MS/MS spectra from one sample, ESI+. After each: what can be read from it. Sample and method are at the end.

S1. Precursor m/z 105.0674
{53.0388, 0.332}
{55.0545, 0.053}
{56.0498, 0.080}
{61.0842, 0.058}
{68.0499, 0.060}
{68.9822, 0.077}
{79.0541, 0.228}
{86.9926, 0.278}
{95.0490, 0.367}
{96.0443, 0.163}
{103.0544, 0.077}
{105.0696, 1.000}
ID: Possibly a dimer of the ion at 53.0388. Fragments with one fitting formula: 56.0498 C3H6N+, 55.0545 C4H7+, 53.0388 C4H5+. Retention 222 s.

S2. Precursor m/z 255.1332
{69.0335, 0.060} "C4H5O+"
{71.0490, 0.025} "C4H7O+"
{84.0806, 0.027} "C5H10N+"
{84.9598, 0.024}
{99.0440, 0.035} "C5H7O2+"
{121.0397, 0.048} "C6H5N2O+"
{126.0547, 0.066} "C6H8NO2+"
{139.0500, 0.593} "C6H7N2O2+"
{192.1025, 0.048} "C11H14NO2+ (CH5NO2 lost)"
{210.1121, 0.286} "C11H16NO3+ (CH3NO lost)"
{227.0074, 0.023}
{236.9926, 0.032}
{237.0849, 0.022}
{245.0191, 0.030}
{255.1332, 1.000} "C12H19N2O4+ precursor"
ID: Ion C12H19N2O4+, likely [M+H]+ of C12H18N2O4; structure open. Class: Carboxylic acids and derivatives. This scan alone may not settle the call. Retention 224 s.
Chance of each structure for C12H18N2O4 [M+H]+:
- Pyridosine, Cc1cc(=O)c(O)cn1CCCCC(N)C(=O)O 0.28
- Cc1c(O)c(=O)ccn1CCCCC(N)C(=O)O 0.10
- something else 0.62

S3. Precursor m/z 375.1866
{72.0807, 0.105} "C4H10N+"
{84.0444, 0.051} "C4H6NO+"
{101.0709, 0.052} "C4H9N2O+"
{102.0548, 0.046} "C4H8NO2+"
{130.0497, 0.284} "C5H8NO3+"
{147.0762, 1.000} "C5H11N2O3+"
{183.1127, 0.149} "C9H15N2O2+"
{201.1230, 0.273} "C9H17N2O3+"
{211.1069, 0.040}
{229.1175, 0.069} "C10H17N2O4+"
{258.1079, 0.045} "C10H16N3O5+"
ID: [M+H]+ of C15H26N4O7; a weak lead is Leu-Asp-Gln, CC(C)CC(N)C(=O)NC(CC(=O)O)C(=O)NC(CCC(N)=O)C(=O)O or something close to it. Retention 227 s.

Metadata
Organism: Homo sapiens
Preparation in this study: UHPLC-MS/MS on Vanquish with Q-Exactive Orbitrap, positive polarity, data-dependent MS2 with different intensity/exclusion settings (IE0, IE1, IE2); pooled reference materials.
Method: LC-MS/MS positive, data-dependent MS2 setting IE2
Material: stool
Treatment: omnivore diet
Extract: wet
Dataset: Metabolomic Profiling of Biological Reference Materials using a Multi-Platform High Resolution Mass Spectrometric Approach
